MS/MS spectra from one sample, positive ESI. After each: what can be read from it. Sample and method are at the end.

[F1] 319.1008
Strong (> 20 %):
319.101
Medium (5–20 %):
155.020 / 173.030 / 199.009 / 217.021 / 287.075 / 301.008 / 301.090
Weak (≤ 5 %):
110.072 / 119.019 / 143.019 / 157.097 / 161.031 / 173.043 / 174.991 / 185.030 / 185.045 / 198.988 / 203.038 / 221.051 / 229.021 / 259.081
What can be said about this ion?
Composition C11H20NaO9+; not identified further. This scan alone may not settle the call. RT = 0.4 min

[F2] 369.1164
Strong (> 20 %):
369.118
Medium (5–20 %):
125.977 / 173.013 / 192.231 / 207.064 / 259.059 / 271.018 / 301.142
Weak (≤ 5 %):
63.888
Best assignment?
Ion formula probably C15H22NaO9+. RT = 0.5 min

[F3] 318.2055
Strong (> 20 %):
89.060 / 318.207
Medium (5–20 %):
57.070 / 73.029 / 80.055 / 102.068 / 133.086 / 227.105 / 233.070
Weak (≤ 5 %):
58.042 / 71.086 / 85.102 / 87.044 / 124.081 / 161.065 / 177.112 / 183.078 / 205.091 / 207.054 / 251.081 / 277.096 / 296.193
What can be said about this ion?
Ion formula probably C19H28NO3+. (p = 0.69). RT = 5.9 min.
Peaks:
- m/z 57.070 C4H9+
- m/z 71.086 C5H11+
- m/z 73.029 C3H5O2+
- m/z 85.102 C6H13+
- m/z 87.044 C4H7O2+
- m/z 318.207 C19H28NO3+ precursor

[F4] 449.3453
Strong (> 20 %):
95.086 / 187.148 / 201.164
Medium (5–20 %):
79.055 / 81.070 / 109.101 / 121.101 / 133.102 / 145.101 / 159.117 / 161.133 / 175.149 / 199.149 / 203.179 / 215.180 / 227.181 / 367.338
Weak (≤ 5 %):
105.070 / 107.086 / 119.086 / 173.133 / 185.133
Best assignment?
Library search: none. Candidate ion formulas, none certain: C28H49O2S+ (97% of fragment height). Fragments with one fitting formula: 161.133 C12H17+, 159.117 C12H15+, 145.101 C11H13+, 133.102 C10H13+, 121.101 C9H13+, 109.101 C8H13+, 95.086 C7H11+, 81.070 C6H9+, 79.055 C6H7+. RT = 6.9 min

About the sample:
Sample origin: Homo sapiens
Acquired on: Q Exactive
Sample: method: C18 reverse phase, positive ESI, Q Exactive; clinical group: Staphylococcus aureus device infection; extract: ethanol-water (1:1); material: skin swab; treatment: bacteriophage therapy with antibiotics; time: day 25
Title: Bacteriophage
Accession: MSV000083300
